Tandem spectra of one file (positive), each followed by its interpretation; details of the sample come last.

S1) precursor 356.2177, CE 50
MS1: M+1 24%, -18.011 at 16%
strong (over 30%): [84.0442 [C4H6NO+], 86.0963 [C5H12N+]]
medium (5 to 30%): [69.0699 [C5H9+], 70.0651 [C4H8N+], 82.0653 [C5H8N+], 84.0809 [C5H10N+], 98.0965 [C6H12N+], 112.1117 [C7H14N+], 129.0658 [C5H9N2O2+], 132.1017 [C6H14NO2+], 158.0592 [C10H8NO+ (loss of C7H22N2O4)], 181.0758 [C12H9N2+ (loss of C5H21NO5)], 181.1333 [C10H17N2O+ (loss of C7H13NO4)], 197.1296, 199.0867]
weak (up to 5%): [51.0366, 154.0655 [C11H8N+], 310.1258]
Annotation: Ion C17H30N3O5+, likely [M+H]+ of C17H29N3O5; structure open. Estimated probability 0.83. RT = 105 s

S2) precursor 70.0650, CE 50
strong (over 30%): [70.0650 [precursor]]
weak (up to 5%): [41.0385 [C3H5+ (loss of CH3N)], 43.0542 [C3H7+ (loss of HCN)], 68.0493]
Annotation: The ion is C4H8N+. Estimated probability 0.99. RT = 105 s

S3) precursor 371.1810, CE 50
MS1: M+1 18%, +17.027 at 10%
strong (over 30%): [70.0650 [C4H8N+], 72.0807 [C4H10N+], 86.0964 [C5H12N+], 97.0284 [C5H5O2+], 127.0865 [C6H11N2O+]]
medium (5 to 30%): [55.0541 [C4H7+], 69.0335 [C4H5O+], 69.0701 [C5H9+], 83.0605 [C4H7N2+], 98.0600 [C5H8NO+], 112.0393 [C5H6NO2+], 113.0238 [C5H5O3+], 155.0816 [C7H11N2O2+], 162.0915 [C10H12NO+], 164.1069 [C10H14NO+], 166.0867 [C9H12NO2+], 168.1018 [C9H14NO2+], 180.1021 [C10H14NO2+ (loss of C7H13NO5)], 182.1182 [C10H16NO2+ (loss of C7H11NO5)], 208.0978, 212.0919 [C10H14NO4+ (loss of C7H13NO3)], 226.1085]
Annotation: Ion C17H27N2O7+, likely [M+H]+ of C17H26N2O7; structure open. Estimated probability 0.74. RT = 105 s

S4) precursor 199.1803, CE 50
strong (over 30%): [72.0807 [C4H10N+ (loss of C7H13NO)], 86.0963 [C5H12N+ (loss of C6H11NO)], 121.0759, 135.0916, 163.0864]
medium (5 to 30%): [55.0541 [C4H7+ (loss of C7H16N2O)], 61.0280, 66.0336 [C4H4N+ (loss of C7H19NO)], 69.0698 [C5H9+ (loss of C6H14N2O)], 70.0650 [C4H8N+ (loss of C7H15NO)], 108.0680, 109.0759 [C6H9N2+ (loss of C5H14O)], 125.0707, 133.0758, 137.0707, 145.0761, 153.1023, 153.1384 [C9H17N2+ (loss of C2H6O)], 181.0968]
weak (up to 5%): [56.0495, 97.0761 [C5H9N2+ (loss of C6H14O)], 151.0867]
Annotation: Ion C11H23N2O+, likely [M+H]+ of C11H22N2O; structure open. Estimated probability 0.77. The spectrum may be mixed. RT = 106 s

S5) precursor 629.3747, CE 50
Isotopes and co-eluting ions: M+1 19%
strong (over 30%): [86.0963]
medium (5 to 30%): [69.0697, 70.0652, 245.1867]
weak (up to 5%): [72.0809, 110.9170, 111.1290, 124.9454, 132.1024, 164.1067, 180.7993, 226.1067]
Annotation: Fragments with one fitting formula: 86.0963 C5H12N+, 70.0652 C4H8N+, 69.0697 C5H9+. RT = 107 s

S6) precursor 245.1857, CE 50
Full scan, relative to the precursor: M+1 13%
strong (over 30%): [86.0963 [C5H12N+ (loss of C7H13NO3)]]
medium (5 to 30%): [69.0698 [C5H9+ (loss of C7H16N2O3)]]
weak (up to 5%): [132.1015, 181.0969]
Annotation: Tentatively H-Leu-Ile-OH, CCC(C)C(NC(=O)C(N)CC(C)C)C(=O)O or a related isomer (C12H24N2O3, [M+H]+). Class: Carboxylic acids and derivatives. Estimated probability 0.52. RT = 107 s.
Chance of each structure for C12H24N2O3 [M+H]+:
- Isoleucylisoleucine, CCC(C)C(N)C(=O)NC(C(=O)O)C(C)CC 6%
- Leucylleucine, CC(C)CC(N)C(=O)NC(CC(C)C)C(=O)O 5%
- H-Leu-Ile-OH, CCC(C)C(NC(=O)C(N)CC(C)C)C(=O)O 5%
- H-Ile-Leu-OH, CCC(C)C(N)C(=O)NC(CC(C)C)C(=O)O 4%
- not listed 80%

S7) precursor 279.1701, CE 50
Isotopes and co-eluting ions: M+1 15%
strong (over 30%): [86.0964 [C5H12N+ (loss of C10H11NO3)], 120.0807 [C8H10N+ (loss of C7H13NO3)]]
medium (5 to 30%): [103.0541 [C8H7+ (loss of C7H16N2O3)]]
weak (up to 5%): [93.0699, 132.1020, 166.0866]
Annotation: Tentatively H-Phe-Leu-OH, CC(C)CC(NC(=O)C(N)Cc1ccccc1)C(=O)O or a related isomer (C15H22N2O3, [M+H]+). Class: Carboxylic acids and derivatives. Estimated probability 0.55. RT = 108 s

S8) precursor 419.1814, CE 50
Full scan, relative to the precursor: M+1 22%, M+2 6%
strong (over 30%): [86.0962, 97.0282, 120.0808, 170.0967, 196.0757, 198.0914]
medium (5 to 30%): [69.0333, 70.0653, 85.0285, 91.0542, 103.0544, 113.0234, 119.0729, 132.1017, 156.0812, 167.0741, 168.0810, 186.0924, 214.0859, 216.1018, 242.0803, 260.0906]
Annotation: Fragments with one fitting formula: 170.0967 C12H12N+, 168.0810 C12H10N+, 132.1017 C6H14NO2+, 120.0808 C8H10N+, 113.0234 C5H5O3+, 103.0544 C8H7+, 97.0282 C5H5O2+, 91.0542 C7H7+, 86.0962 C5H12N+, 85.0285 C4H5O2+, 70.0653 C4H8N+, 69.0333 C4H5O+. Ranked ion formulas (unconfirmed): C21H27N2O7+ 0.29. RT = 109 s

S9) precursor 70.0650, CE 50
strong (over 30%): [70.0651 [precursor]]
weak (up to 5%): [41.0386 [C3H5+ (loss of CH3N)], 43.0542 [C3H7+ (loss of HCN)], 68.0495]
Annotation: The ion is C4H8N+. Estimated probability 0.99. RT = 109 s

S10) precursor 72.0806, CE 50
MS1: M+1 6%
strong (over 30%): [55.0542 [C4H7+ (loss of NH3)], 72.0807 [precursor]]
medium (5 to 30%): [57.0572]
weak (up to 5%): [44.0494, 53.0386, 56.0493]
Annotation: The ion is C4H10N+. Possibly formed in the source. Estimated probability 1.00. RT = 109 s

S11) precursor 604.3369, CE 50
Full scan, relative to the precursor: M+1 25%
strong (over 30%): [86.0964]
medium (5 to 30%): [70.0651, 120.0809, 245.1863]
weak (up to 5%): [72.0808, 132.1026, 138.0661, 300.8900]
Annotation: Fragments with one fitting formula: 120.0809 C8H10N+, 86.0964 C5H12N+, 70.0651 C4H8N+. Ranked ion formulas (unconfirmed): C35H46N3O6+ 0.29. RT = 109 s

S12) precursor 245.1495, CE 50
strong (over 30%): [86.0964 [C5H12N+ (loss of C6H9NO4)]]
medium (5 to 30%): [69.0699 [C5H9+ (loss of C6H12N2O4)]]
weak (up to 5%): [70.0650, 125.0710, 132.1019, 181.0972]
Annotation: Ion C11H21N2O4+, likely [M+H]+ of C11H20N2O4; structure open. Estimated probability 0.89. The spectrum may be mixed. RT = 110 s

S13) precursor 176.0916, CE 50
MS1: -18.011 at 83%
strong (over 30%): [56.0494 [C3H6N+ (loss of C4H8O4)], 57.0336 [C3H5O+ (loss of C4H9NO3)], 104.0706 [C4H10NO2+ (loss of C3H4O2)], 128.0712 [C6H10NO2+ (loss of CH4O2)], 158.0815 [C7H12NO3+ (loss of H2O)], 176.0925 [precursor]]
medium (5 to 30%): [44.0493 [C2H6N+ (loss of C5H8O4)], 51.0671, 67.9602, 102.9442, 110.0600 [C6H8NO+ (loss of CH6O3)], 147.8112, 149.1573]
Annotation: Ion C7H14NO4+, likely [M+H]+ of C7H13NO4; structure open. Estimated probability 0.76. RT = 110 s.
Chance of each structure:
- CC1N=C(CO)C(O)C(O)C1O as [M+H]+ 17%
- CC(=O)NC1COC(CO)C1O as [M+H]+ 12%
- beta-Homomannojirimycin, OCC1NC(CO)C(O)C(O)C1O as [M+H-H2O]+ 7%
- not listed 64%

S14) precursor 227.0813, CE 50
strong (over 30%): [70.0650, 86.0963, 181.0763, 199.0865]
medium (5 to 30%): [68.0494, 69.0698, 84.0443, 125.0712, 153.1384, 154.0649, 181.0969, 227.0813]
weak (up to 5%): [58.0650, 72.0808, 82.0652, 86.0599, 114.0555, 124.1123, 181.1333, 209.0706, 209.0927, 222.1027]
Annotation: Ion C13H11N2O2+, likely [M+H]+ of C13H10N2O2; structure open. The spectrum may be mixed. RT = 110 s

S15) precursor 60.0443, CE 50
strong (over 30%): [43.0178 [C2H3O+ (loss of NH3)], 60.0443 [precursor]]
weak (up to 5%): [42.0337 [C2H4N+ (loss of H2O)]]
Annotation: The ion is C2H6NO+. Class: Carboximidic acids and derivatives. Estimated probability 1.00. RT = 111 s

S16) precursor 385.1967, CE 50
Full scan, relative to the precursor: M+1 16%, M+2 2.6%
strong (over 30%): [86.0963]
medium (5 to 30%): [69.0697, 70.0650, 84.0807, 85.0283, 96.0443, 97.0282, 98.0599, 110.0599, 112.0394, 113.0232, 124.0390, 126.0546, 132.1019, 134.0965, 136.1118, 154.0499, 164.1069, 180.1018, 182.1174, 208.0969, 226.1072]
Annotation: Neutral losses: C8H13NO5 to 182.1174. Ranked ion formulas (unconfirmed): C18H29N2O7+ 0.82. Top candidate: [M+H]+ of C18H28N2O7. If C18H29N2O7+: fragments: 226.1072 C11H16NO4+, 208.0969 C11H14NO3+, 182.1174 C10H16NO2+, 180.1018 C10H14NO2+, 164.1069 C10H14NO+, 154.0499 C7H8NO3+, 136.1118 C9H14N+, 134.0965 C9H12N+, 132.1019 C6H14NO2+, 126.0546 C6H8NO2+, 124.0390 C6H6NO2+, 113.0232 C5H5O3+, 112.0394 C5H6NO2+, 110.0599 C6H8NO+, 98.0599 C5H8NO+, 97.0282 C5H5O2+, 96.0443 C5H6NO+, 86.0963 C5H12N+, 85.0283 C4H5O2+, 84.0807 C5H10N+, 70.0650 C4H8N+, 69.0697 C5H9+. RT = 111 s

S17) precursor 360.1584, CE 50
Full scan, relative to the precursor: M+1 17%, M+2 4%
strong (over 30%): [70.0650 [C4H8N+], 72.0806 [C4H10N+], 84.0443 [C4H6NO+]]
medium (5 to 30%): [56.0494 [C3H6N+], 61.0105 [C2H5S+], 86.0963 [C5H12N+], 102.0548 [C4H8NO2+], 104.0527 [C4H10NS+], 133.0317 [C5H9O2S+], 138.0914 [C8H12NO+], 150.0582 [C5H12NO2S+], 153.1015 [C8H13N2O+], 183.1127 [C9H15N2O2+ (loss of C6H11NO3S)], 263.1388 [C14H19N2O3+ (loss of CH7NO2S)]]
weak (up to 5%): [55.0542, 69.0698, 120.0812 [C8H10N+], 129.0659, 197.1281, 201.1040, 201.1242, 215.1391]
Annotation: Ion C15H26N3O5S+, likely [M+H]+ of C15H25N3O5S; structure open. Estimated probability 0.71. RT = 111 s

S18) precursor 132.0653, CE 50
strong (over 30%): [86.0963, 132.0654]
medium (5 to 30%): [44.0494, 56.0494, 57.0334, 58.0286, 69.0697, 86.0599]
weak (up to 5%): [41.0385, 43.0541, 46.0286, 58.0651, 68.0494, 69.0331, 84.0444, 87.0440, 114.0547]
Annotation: The ion is C5H10NO3+. Much of the strong signal is not assigned to this ion. The spectrum may be mixed. RT = 111 s

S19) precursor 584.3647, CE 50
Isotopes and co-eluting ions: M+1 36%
strong (over 30%): [86.0964 [C5H12N+]]
medium (5 to 30%): [70.0651 [C4H8N+], 132.1023 [C6H14NO2+], 209.0918 [C10H13N2O3+], 245.1856 [C12H25N2O3+]]
weak (up to 5%): [69.0702 [C5H9+], 181.0974, 361.6706]
Annotation: Ion formula probably C28H50N5O8+. Estimated probability 0.59. RT = 112 s

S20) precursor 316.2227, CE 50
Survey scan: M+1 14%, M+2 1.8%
strong (over 30%): [72.0807 [C4H10N+]]
medium (5 to 30%): [55.0541 [C4H7+], 86.0964 [C5H12N+], 171.1491 [C9H19N2O+ (loss of C6H11NO3)]]
weak (up to 5%): [69.0699, 199.1438, 217.1548]
Annotation: [M+H]+ of C15H29N3O4; probably CC(C)C(N)C(=O)NC(C(=O)NC(C(=O)O)C(C)C)C(C)C or a near isomer. Class: Polypeptides. Estimated probability 0.77. RT = 113 s.
Chance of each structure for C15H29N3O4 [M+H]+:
- CC(C)C(N)C(=O)NC(C(=O)NC(C(=O)O)C(C)C)C(C)C 77%
- not listed 23%

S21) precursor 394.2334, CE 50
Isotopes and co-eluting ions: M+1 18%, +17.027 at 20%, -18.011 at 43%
strong (over 30%): [72.0807 [C4H10N+], 86.0963 [C5H12N+], 136.0756 [C8H10NO+]]
medium (5 to 30%): [91.0541 [C7H7+], 119.0489 [C8H7O+], 120.0808 [C8H10N+], 185.1651 [C10H21N2O+], 235.1445 [C13H19N2O2+ (loss of C7H13NO3)]]
weak (up to 5%): [55.0542 [C4H7+], 70.0651, 266.2758]
Annotation: Tentatively Tyr-Val-Leu, CC(C)CC(NC(=O)C(NC(=O)C(N)Cc1ccc(O)cc1)C(C)C)C(=O)O or a related isomer (C20H31N3O5, [M+H]+). Estimated probability 0.52. RT = 113 s.
Chance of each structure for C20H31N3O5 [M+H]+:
- Tyr-Val-Leu, CC(C)CC(NC(=O)C(NC(=O)C(N)Cc1ccc(O)cc1)C(C)C)C(=O)O 25%
- Tyr-Val-Ile, CCC(C)C(NC(=O)C(NC(=O)C(N)Cc1ccc(O)cc1)C(C)C)C(=O)O 7%
- not listed 68%

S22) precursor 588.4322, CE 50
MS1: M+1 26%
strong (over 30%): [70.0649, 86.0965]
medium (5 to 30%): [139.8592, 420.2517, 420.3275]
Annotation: Fragments with one fitting formula: 86.0965 C5H12N+, 70.0649 C4H8N+. RT = 113 s

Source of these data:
Source: Escherichia coli
MS platform: Thermo Orbitrap Exploris 240
Strain: clinical isolate
Dose: 4x MIC
Material: culture supernatant
Time: 0 h
Study: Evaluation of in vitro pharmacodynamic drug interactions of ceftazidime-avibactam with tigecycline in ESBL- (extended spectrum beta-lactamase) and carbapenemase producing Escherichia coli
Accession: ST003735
